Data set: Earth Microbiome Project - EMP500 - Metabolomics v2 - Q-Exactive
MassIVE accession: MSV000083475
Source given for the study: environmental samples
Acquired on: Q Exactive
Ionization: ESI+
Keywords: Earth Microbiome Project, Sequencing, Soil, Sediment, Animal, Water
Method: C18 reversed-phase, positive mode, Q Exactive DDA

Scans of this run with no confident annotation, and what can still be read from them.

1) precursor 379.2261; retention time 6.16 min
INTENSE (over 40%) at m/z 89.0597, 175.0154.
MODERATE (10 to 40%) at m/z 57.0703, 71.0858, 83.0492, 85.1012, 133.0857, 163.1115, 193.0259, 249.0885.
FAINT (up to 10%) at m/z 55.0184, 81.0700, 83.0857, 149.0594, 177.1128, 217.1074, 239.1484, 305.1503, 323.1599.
Best ion formula, uncertain: C25H31O3+. This ion alone may not settle the call. Confidence 0.52.
Peak assignments: 163.1115: C11H15O+; 149.0594: C9H9O2+; 85.1012: C6H13+; 83.0857: C6H11+; 83.0492: C5H7O+; 71.0858: C5H11+; 57.0703: C4H9+

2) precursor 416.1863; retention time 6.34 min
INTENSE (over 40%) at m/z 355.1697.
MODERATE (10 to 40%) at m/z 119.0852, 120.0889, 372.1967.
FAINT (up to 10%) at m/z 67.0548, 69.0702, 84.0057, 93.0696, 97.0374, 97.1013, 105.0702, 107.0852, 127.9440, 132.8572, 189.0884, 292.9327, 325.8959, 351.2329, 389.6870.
Losses from the precursor: CO2 to 372.1967. Low-mass fragments fit 119.0852 C9H11+, 97.1013 C7H13+.

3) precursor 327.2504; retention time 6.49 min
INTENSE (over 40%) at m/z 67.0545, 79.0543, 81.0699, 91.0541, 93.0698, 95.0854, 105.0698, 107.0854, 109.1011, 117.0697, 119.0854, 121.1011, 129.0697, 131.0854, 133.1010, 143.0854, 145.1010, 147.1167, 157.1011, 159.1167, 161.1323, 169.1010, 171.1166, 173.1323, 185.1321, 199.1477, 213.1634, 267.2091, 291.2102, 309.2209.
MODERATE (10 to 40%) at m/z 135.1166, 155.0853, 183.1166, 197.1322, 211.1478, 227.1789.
Low-mass fragments fit 121.1011 C9H13+, 119.0854 C9H11+, 117.0697 C9H9+, 109.1011 C8H13+, 107.0854 C8H11+, 105.0698 C8H9+, 95.0854 C7H11+, 93.0698 C7H9+, 91.0541 C7H7+, 81.0699 C6H9+, 79.0543 C6H7+, 67.0545 C5H7+. Possible markers: 91.0541 (benzyl or tropylium).

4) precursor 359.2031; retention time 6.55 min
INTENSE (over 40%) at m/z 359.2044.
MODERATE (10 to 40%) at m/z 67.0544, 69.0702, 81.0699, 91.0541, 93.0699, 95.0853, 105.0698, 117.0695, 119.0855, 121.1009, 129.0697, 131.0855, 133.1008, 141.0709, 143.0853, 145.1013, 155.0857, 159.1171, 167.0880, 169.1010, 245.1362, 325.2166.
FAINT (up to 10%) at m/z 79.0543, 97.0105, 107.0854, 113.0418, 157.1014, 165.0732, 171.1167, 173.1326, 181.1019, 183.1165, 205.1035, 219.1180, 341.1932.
Losses from the precursor: H2O to 341.1932. Low-mass fragments fit 173.1326 C13H17+, 171.1167 C13H15+, 169.1010 C13H13+, 159.1171 C12H15+, 157.1014 C12H13+, 155.0857 C12H11+, 145.1013 C11H13+, 143.0853 C11H11+, 133.1008 C10H13+, 131.0855 C10H11+, 129.0697 C10H9+, 121.1009 C9H13+, 119.0855 C9H11+, 117.0695 C9H9+, 107.0854 C8H11+, 105.0698 C8H9+, 95.0853 C7H11+, 93.0699 C7H9+, 91.0541 C7H7+, 81.0699 C6H9+, 79.0543 C6H7+, 69.0702 C5H9+, 67.0544 C5H7+. Possible markers: 91.0541 (benzyl or tropylium). Candidate ion formulas, none certain: C22H31O2S+ 0.15.

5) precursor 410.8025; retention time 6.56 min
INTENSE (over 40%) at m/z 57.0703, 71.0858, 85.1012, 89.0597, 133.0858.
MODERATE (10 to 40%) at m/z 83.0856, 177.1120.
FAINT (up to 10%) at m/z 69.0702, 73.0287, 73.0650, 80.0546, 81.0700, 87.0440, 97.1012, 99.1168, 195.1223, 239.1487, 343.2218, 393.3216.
Low-mass fragments fit 133.0858 C6H13O3+, 99.1168 C7H15+, 89.0597 C4H9O2+, 87.0440 C4H7O2+, 85.1012 C6H13+, 83.0856 C6H11+, 73.0287 C3H5O2+, 71.0858 C5H11+, 69.0702 C5H9+, 57.0703 C4H9+. Possible markers: 133.0858 (polyethylene glycol unit), 89.0597 (polyethylene glycol unit).

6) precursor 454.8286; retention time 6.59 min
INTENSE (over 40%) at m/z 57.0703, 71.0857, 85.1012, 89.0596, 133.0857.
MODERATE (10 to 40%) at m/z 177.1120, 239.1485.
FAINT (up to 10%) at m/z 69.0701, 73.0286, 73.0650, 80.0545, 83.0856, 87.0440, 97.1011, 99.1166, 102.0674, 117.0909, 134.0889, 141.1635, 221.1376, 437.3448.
Low-mass fragments fit 133.0857 C6H13O3+, 99.1166 C7H15+, 89.0596 C4H9O2+, 87.0440 C4H7O2+, 85.1012 C6H13+, 83.0856 C6H11+, 73.0286 C3H5O2+, 71.0857 C5H11+, 57.0703 C4H9+. Possible markers: 133.0857 (polyethylene glycol unit), 89.0596 (polyethylene glycol unit).

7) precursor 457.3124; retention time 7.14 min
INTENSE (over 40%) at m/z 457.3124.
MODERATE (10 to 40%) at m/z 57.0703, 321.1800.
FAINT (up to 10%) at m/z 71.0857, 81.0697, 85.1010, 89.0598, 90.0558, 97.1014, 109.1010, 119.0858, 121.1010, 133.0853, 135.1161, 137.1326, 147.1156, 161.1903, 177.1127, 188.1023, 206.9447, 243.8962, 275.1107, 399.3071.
Low-mass fragments fit 137.1326 C10H17+, 133.0853 C6H13O3+, 121.1010 C9H13+, 119.0858 C9H11+, 109.1010 C8H13+, 97.1014 C7H13+, 89.0598 C4H9O2+, 85.1010 C6H13+, 81.0697 C6H9+, 71.0857 C5H11+, 57.0703 C4H9+. Possible markers: 133.0853 (polyethylene glycol unit), 89.0598 (polyethylene glycol unit).

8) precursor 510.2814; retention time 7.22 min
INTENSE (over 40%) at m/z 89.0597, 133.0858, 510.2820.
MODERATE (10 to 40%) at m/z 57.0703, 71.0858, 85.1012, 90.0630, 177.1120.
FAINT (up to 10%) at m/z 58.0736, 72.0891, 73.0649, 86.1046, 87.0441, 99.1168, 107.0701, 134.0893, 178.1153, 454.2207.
Low-mass fragments fit 133.0858 C6H13O3+, 89.0597 C4H9O2+, 85.1012 C6H13+, 71.0858 C5H11+, 57.0703 C4H9+. Possible markers: 133.0858 (polyethylene glycol unit), 89.0597 (polyethylene glycol unit). Candidate ion formulas, none certain: C23H45NO9P+ 0.26.

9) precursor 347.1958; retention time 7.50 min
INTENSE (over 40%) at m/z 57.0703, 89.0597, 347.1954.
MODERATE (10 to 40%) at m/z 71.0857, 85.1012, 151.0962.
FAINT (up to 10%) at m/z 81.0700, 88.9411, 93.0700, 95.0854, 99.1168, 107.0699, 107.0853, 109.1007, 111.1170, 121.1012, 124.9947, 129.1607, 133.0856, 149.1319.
Low-mass fragments fit 151.0962 C6H15O4+, 133.0856 C6H13O3+, 99.1168 C7H15+, 95.0854 C7H11+, 89.0597 C4H9O2+, 85.1012 C6H13+, 71.0857 C5H11+. Possible markers: 89.0597 (polyethylene glycol unit).

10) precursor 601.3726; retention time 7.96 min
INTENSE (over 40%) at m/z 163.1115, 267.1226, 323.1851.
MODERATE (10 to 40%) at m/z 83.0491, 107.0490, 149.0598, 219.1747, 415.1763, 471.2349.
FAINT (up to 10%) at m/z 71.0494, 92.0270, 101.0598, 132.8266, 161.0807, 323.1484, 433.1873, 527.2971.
Best ion formula, uncertain: C35H53O8+. Confidence 0.63.
Peak assignments: 323.1851: C18H27O5+; 323.1484: C17H23O6+; 267.1226: C14H19O5+; 219.1747: C15H23O+; 163.1115: C11H15O+; 161.0807: C7H13O4+; 149.0598: C9H9O2+; 107.0490: C7H7O+; 101.0598: C5H9O2+; 83.0491: C5H7O+; 71.0494: C4H7O+
Possible structures for C35H52O8 [M+H]+ (probability): CC(C)(C)c1cc(CCC(=O)OCC(CO)(CO)COC(=O)CCc2cc(C(C)(C)C)c(O)c(C(C)(C)C)c2)ccc1O (in silico): 0.16; other: 0.84

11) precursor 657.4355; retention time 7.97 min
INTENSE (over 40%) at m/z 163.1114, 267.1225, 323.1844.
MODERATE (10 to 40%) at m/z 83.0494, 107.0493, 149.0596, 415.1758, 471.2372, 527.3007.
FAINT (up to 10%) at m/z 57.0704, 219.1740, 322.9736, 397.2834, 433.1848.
Tentatively CC(C)(C)c1cc(CCC(=O)OCC(CO)(CO)COC(=O)CCc2cc(C(C)(C)C)c(O)c(C(C)(C)C)c2)cc(C(C)(C)C)c1O (C39H60O8, [M+H]+). Likely class: Benzene and substituted derivatives. Confidence 0.62.
Peak assignments: 527.3007: C31H43O7+; 471.2372: C27H35O7+; 433.1848: C23H29O8+; 415.1758: C23H27O7+; 323.1844: C18H27O5+; 267.1225: C14H19O5+; 219.1740: C15H23O+; 163.1114: C11H15O+; 149.0596: C9H9O2+; 107.0493: C7H7O+; 83.0494: C5H7O+; 57.0704: C4H9+
Possible structures for C39H60O8 [M+H]+ (probability): CC(C)(C)c1cc(CCC(=O)OCC(CO)(CO)COC(=O)CCc2cc(C(C)(C)C)c(O)c(C(C)(C)C)c2)cc(C(C)(C)C)c1O: 0.62; CC(C)(C)c1cc(CCC(=O)OCC(C)(COC(=O)CCc2cc(C(C)(C)C)c(O)c(C(C)(C)C)c2)C(O)O)cc(C(C)(C)C)c1O: 0.07; other: 0.31

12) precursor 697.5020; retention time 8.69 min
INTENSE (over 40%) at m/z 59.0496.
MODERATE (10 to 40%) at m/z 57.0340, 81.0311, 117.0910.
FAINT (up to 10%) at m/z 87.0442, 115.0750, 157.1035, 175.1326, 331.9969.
Low-mass fragments fit 117.0910 C6H13O2+, 115.0750 C6H11O2+, 87.0442 C4H7O2+, 59.0496 C3H7O+.

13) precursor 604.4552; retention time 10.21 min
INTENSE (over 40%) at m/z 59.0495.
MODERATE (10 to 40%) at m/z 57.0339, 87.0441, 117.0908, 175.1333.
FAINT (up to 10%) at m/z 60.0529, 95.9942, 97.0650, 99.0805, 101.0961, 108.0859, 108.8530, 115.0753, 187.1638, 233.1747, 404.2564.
Low-mass fragments fit 117.0908 C6H13O2+, 115.0753 C6H11O2+, 99.0805 C6H11O+, 87.0441 C4H7O2+, 59.0495 C3H7O+, 57.0339 C3H5O+. Candidate ion formulas, none certain: C36H62NO6+ 0.33.

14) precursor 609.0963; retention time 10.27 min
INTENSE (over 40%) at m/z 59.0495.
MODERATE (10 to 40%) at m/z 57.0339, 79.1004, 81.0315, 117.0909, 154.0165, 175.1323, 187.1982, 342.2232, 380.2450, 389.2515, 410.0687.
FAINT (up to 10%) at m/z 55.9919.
Low-mass fragments fit 117.0909 C6H13O2+, 59.0495 C3H7O+, 57.0339 C3H5O+.

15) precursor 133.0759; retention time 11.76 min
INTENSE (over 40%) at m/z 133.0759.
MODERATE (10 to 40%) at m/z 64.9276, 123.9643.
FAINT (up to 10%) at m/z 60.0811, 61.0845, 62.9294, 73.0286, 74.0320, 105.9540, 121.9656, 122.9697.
No confident match or formula.

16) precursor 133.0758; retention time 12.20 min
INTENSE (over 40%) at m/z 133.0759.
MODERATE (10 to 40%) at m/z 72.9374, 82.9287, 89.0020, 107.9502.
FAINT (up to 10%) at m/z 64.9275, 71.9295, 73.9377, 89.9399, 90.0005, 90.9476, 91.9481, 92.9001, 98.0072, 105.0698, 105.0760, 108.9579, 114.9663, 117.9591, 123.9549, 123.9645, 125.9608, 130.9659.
Best ion formula, uncertain: C8H9N2+. The call may need more than this one scan.
